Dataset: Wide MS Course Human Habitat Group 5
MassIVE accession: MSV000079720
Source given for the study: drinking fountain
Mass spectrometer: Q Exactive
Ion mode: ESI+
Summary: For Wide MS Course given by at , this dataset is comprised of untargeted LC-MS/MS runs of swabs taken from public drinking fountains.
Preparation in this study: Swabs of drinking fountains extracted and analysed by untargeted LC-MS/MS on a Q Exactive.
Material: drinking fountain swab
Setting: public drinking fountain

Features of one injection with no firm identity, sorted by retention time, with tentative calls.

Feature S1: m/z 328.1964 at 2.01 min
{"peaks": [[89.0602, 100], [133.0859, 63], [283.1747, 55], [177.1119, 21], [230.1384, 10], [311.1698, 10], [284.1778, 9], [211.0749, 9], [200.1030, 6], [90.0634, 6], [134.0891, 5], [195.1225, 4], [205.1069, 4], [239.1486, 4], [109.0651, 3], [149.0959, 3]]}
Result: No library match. Ranked ion formulas (unconfirmed): C13H30NO8+ 0.88. If right, neutral C13H26O8, [M+NH4]+. Under C13H30NO8+: assigned ions: 311.1698 C13H27O8+, 283.1747 C12H27O7+, 230.1384 C11H20NO4+, 195.1225 C8H19O5+, 177.1119 C8H17O4+, 89.0602 C4H9O2+. Neutral losses: CH3NO to 283.1747.

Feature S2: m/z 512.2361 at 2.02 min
{"peaks": [[89.0602, 100, "C4H9O2+"], [133.0859, 84], [415.2531, 78, "C18H39O10+ (loss of H3NO3S)"], [177.1119, 28, "C8H17O4+"], [432.2799, 19], [416.2570, 18], [87.0446, 6, "C4H7O2+"], [134.0893, 6], [221.1378, 5, "C10H21O5+"], [90.0635, 5], [433.2850, 4], [371.2291, 4, "C16H35O9+"], [327.2003, 4]]}
Result: Likely O=S(=O)(O)OCCOCCOCCOCCOCCOCCOCCOCCOCCO (C18H38O13S, [M+NH4]+). Likely class: Organic sulfuric acids and derivatives.
Chance of each structure for C18H38O13S [M+NH4]+: O=S(=O)(O)OCCOCCOCCOCCOCCOCCOCCOCCOCCO: 0.72 | not listed: 0.28

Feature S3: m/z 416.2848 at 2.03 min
{"peaks": [[89.0602, 100, "C4H9O2+"], [133.0859, 87], [371.2271, 60, "C16H35O9+ (loss of C2H7N)"], [177.1120, 34, "C8H17O4+"], [416.2850, 15, "precursor"], [372.2305, 14], [134.0892, 6], [221.1380, 6, "C10H21O5+"], [327.2009, 6, "C14H31O8+ (loss of C4H11NO)"], [90.0634, 4], [283.1746, 4, "C12H27O7+"], [87.0445, 4, "C4H7O2+"], [178.1153, 4]]}
Result: Ion C18H42NO9+, likely [M+NH4]+ of C18H38O9; structure open. Likely class: Organooxygen compounds.
Chance of each structure for C18H38O9 [M+NH4]+: 3,6,9,12,15,18,21,24-octaoxahexacosan-1-ol, CCOCCOCCOCCOCCOCCOCCOCCOCCO: 0.41 | not listed: 0.59

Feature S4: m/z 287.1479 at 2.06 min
{"peaks": [[167.0701, 100, "C9H11O3+"], [163.0752, 50], [195.1014, 43, "C11H15O3+ (loss of C3H8O3)"], [213.1120, 38, "C11H17O4+ (loss of C3H6O2)"], [107.0494, 29, "C7H7O+"], [123.0442, 16, "C7H7O2+"], [135.0804, 14, "C9H11O+"], [168.0760, 12], [228.1591, 9], [211.0964, 8, "C11H15O4+ (loss of C3H8O2)"], [164.0787, 7], [135.0442, 7, "C8H7O2+"], [196.1048, 7], [139.0388, 6, "C7H7O3+"], [214.1151, 6], [193.0859, 6, "C11H13O3+ (loss of C3H10O3)"], [163.0388, 5], [252.1588, 4], [98.0603, 4], [151.0390, 3], [149.0959, 3], [207.1374, 3], [95.0505, 3], [99.0446, 3], [253.1109, 3]]}
Result: Ion C14H23O6+, likely [M+H]+ of C14H22O6; structure open.
Chance of each structure for C14H22O6 [M+H]+: COc1cc(CCCO)cc(OC)c1OC(CO)CO: 0.14 | not listed: 0.86

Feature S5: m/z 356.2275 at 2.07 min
{"peaks": [[89.0602, 100, "C4H9O2+"], [101.0601, 76, "C5H9O2+"], [133.0860, 76], [283.1753, 41, "C12H27O7+ (loss of C3H7NO)"], [103.0395, 39, "C4H7O3+"], [87.0446, 24, "C4H7O2+"], [99.0446, 24, "C5H7O2+"], [356.2298, 24, "precursor"], [177.1125, 20, "C8H17O4+"], [145.0512, 17], [123.0453, 16], [95.0505, 14], [252.1990, 12], [123.0819, 12], [109.0660, 11], [341.2213, 11], [145.0875, 11], [167.0718, 10], [111.0820, 10], [311.1747, 10], [239.1493, 8, "C10H23O6+"], [341.1842, 8], [235.1193, 6], [175.0985, 6], [149.0975, 6], [93.0710, 6], [339.1801, 6], [131.0714, 5], [121.0658, 5, "C8H9O+"], [125.0608, 5, "C7H9O2+"], [137.0971, 5, "C9H13O+"], [113.0609, 5], [153.0923, 5], [97.0292, 5, "C5H5O2+"], [147.0661, 5, "C6H11O4+"], [283.1507, 5]]}
Result: Ion C15H34NO8+, likely [M+NH4]+ of C15H30O8; structure open.

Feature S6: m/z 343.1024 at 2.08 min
{"peaks": [[181.0493, 100, "C9H9O4+"], [89.0602, 45, "C4H9O2+"], [133.0859, 34], [327.2010, 19], [182.0528, 11], [177.1121, 8], [325.0919, 7, "C15H17O8+ (loss of H2O)"], [81.0340, 7, "C5H5O+"], [87.0446, 7, "C4H7O2+"], [155.0703, 6, "C8H11O3+"], [140.0467, 5], [239.1490, 5], [109.0286, 4, "C6H5O2+"], [85.0288, 4], [199.0598, 4], [103.0392, 3]]}
Result: [M+H-H2O]+ of C15H20O10; a weak lead is COc1cc(C(=O)OCC2OC(O)C(O)C(O)C2O)cc(OC)c1O or something close to it.
Chance of each structure for C15H20O10 [M+H-H2O]+: COc1cc(C(=O)OCC2OC(O)C(O)C(O)C2O)cc(OC)c1O: 0.35 | Benzoic acid + 1O, 2MeO, O-Hex, COc1cc(C(=O)OC2OC(CO)C(O)C(O)C2O)cc(OC)c1O: 0.09 | not listed: 0.56

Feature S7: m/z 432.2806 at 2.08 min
{"peaks": [[89.0602, 100, "C4H9O2+"], [303.0860, 92], [133.0859, 81], [151.0389, 61, "C8H7O3+"], [415.2528, 22, "C18H39O10+ (loss of NH3)"], [177.1120, 22, "C8H17O4+"], [123.0442, 20, "C7H7O2+"], [163.0389, 19, "C9H7O3+"], [87.0446, 16, "C4H7O2+"], [130.0498, 14], [139.0390, 12, "C7H7O3+"], [103.0392, 11, "C4H7O3+"], [134.0895, 9], [181.0522, 9], [165.0543, 7, "C9H9O3+"], [371.2272, 7, "C16H35O9+ (loss of C2H7NO)"], [280.0813, 7], [147.0440, 6, "C9H7O2+"], [131.0703, 6, "C6H11O3+"], [285.0800, 6], [303.0532, 5], [416.2626, 4], [193.0526, 4], [86.0978, 4], [235.1000, 4], [221.1417, 4], [207.1411, 4], [90.0644, 4], [178.1180, 3], [327.2062, 3], [386.2149, 3], [107.0714, 3]]}
Result: Tentatively Nonaethylene glycol, OCCOCCOCCOCCOCCOCCOCCOCCOCCO (C18H38O10, [M+NH4]+). Likely class: Organooxygen compounds. This scan alone may not settle the call.
Chance of each structure for C18H38O10 [M+NH4]+: Nonaethylene glycol, OCCOCCOCCOCCOCCOCCOCCOCCOCCO: 0.67 | not listed: 0.33

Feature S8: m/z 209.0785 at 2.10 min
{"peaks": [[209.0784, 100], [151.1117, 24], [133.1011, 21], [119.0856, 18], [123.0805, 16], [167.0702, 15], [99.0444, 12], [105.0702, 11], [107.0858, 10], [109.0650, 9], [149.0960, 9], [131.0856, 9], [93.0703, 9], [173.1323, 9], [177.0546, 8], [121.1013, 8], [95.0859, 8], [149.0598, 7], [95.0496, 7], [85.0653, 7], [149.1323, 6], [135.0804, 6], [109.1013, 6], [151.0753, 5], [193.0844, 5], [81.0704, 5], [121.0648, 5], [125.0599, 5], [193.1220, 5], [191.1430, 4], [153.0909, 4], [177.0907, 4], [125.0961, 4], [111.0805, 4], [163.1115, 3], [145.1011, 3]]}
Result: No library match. No confident formula. By mass alone: 125.0599 C7H9O2+, 123.0805 C8H11O+, 111.0805 C7H11O+, 109.1013 C8H13+, 109.0650 C7H9O+, 107.0858 C8H11+, 99.0444 C5H7O2+, 95.0859 C7H11+, 95.0496 C6H7O+, 93.0703 C7H9+, 85.0653 C5H9O+, 81.0704 C6H9+.

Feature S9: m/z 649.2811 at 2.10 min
{"peaks": [[649.2803, 100, "precursor"], [437.2354, 18, "C18H38NaO10+"], [481.2613, 16, "C20H42NaO11+"], [393.2084, 16, "C16H34NaO9+"], [525.2881, 14, "C22H46NaO12+"], [349.1834, 12, "C14H30NaO8+"], [367.1125, 12, "C12H25NaO9P+"], [411.1381, 10, "C14H29NaO10P+"], [305.1564, 10, "C12H26NaO7+"], [455.1655, 8, "C16H33NaO11P+"], [323.0851, 7, "C19H16O3P+"], [543.2169, 7, "C20H41NaO13P+"], [499.1904, 7, "C18H37NaO12P+"], [287.1466, 6, "C12H24NaO6+"], [375.1992, 6, "C16H32NaO8+"], [331.1747, 5, "C16H27O7+"], [482.2661, 5], [261.1313, 5, "C10H22NaO6+"], [438.2376, 5], [526.2924, 5], [419.2247, 5, "C18H36NaO9+"], [243.1208, 4, "C10H20NaO5+"], [463.2489, 4], [587.2435, 4, "C22H45NaO14P+ (loss of C2H6O2)"], [217.1059, 3, "C8H18NaO5+"], [394.2162, 3], [583.2089, 3], [456.1794, 2], [507.2868, 2], [279.0647, 2, "C17H11O4+"], [350.1936, 2], [544.2285, 2], [412.1488, 2], [123.0454, 2], [89.0607, 2, "C4H9O2+"], [139.0403, 2]]}
Result: Ion C24H51NaO16P+, likely [M+Na]+ of C24H51O16P; structure open. This ion alone may not settle the call.

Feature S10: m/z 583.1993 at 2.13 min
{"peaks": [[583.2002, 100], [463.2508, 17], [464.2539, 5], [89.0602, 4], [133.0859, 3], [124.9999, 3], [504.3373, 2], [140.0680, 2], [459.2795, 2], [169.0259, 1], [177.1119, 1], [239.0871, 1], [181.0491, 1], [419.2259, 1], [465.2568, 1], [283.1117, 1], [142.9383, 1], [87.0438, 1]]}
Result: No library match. No confident formula. By mass alone: 89.0602 C4H9O2+. Often a marker: 89.0602 (polyethylene glycol unit); isomers are possible.

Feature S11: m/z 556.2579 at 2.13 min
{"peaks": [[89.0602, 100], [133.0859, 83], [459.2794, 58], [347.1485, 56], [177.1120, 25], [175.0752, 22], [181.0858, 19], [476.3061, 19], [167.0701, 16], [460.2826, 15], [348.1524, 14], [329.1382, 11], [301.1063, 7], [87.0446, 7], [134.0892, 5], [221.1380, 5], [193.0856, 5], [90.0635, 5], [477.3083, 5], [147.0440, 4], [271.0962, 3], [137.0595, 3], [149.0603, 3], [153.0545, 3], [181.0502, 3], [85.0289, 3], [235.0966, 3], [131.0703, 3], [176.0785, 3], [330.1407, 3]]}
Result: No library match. No confident formula. By mass alone: 89.0602 C4H9O2+, 87.0446 C4H7O2+. Often a marker: 89.0602 (polyethylene glycol unit); isomers are possible.

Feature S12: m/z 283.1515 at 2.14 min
{"peaks": [[283.1511, 100, "precursor"], [265.1417, 43, "C13H22NaO4+ (loss of H2O)"], [89.0602, 36, "C4H9O2+"], [117.0912, 34, "C6H13O2+"], [267.1798, 30], [133.0859, 22], [247.1325, 19], [199.1116, 13], [123.0806, 12, "C8H11O+"], [95.0495, 11, "C6H7O+"], [217.1221, 10], [251.0855, 8], [99.0444, 8, "C5H7O2+"], [266.1454, 8], [111.0443, 8, "C6H7O2+"], [193.0858, 7], [187.1116, 7, "C13H15O+ (loss of H9NaO4)"], [119.0857, 7, "C9H11+"], [161.1173, 7, "C8H17O3+"], [229.1220, 6], [201.1273, 6], [159.0804, 6, "C11H11O+"], [159.1166, 6, "C12H15+"], [147.0803, 6, "C10H11O+"], [145.1012, 6, "C11H13+"], [109.0651, 6, "C7H9O+"], [175.0754, 6], [189.0910, 6], [177.1120, 5, "C8H17O4+"], [211.1117, 5], [105.0702, 5, "C8H9+"], [161.0962, 5, "C11H13O+"], [135.0804, 4, "C9H11O+"], [173.1322, 4], [131.0856, 4, "C10H11+"], [225.1099, 4, "C10H18NaO4+ (loss of C3H6O)"]]}
Result: Tentative composition C13H24NaO5+. This scan alone may not settle the call.

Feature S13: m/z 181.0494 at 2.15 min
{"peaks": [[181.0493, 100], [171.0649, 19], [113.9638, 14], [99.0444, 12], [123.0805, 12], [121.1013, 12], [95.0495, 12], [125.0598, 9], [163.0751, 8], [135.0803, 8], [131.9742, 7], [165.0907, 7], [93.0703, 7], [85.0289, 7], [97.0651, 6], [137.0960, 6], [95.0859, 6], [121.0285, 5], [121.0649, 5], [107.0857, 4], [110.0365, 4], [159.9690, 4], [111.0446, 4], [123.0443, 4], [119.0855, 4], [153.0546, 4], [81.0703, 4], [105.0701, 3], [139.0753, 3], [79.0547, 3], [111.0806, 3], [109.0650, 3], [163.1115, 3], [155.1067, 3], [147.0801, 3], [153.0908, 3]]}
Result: Composition C9H9O4+; not identified further.

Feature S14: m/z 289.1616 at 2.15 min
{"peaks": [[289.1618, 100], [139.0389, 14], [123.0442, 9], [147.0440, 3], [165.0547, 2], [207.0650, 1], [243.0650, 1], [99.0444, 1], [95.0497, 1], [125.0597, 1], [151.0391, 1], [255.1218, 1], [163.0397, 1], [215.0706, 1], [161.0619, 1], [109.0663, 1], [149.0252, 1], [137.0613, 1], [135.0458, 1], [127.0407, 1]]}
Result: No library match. No confident formula. By mass alone: 95.0497 C6H7O+.

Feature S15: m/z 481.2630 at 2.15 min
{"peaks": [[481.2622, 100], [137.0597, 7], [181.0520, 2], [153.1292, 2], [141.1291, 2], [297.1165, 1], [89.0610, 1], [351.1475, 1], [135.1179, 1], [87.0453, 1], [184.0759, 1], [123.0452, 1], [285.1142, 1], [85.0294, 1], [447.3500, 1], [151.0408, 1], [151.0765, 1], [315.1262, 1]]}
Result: Tentative composition C20H42NaO11+. This ion alone may not settle the call.
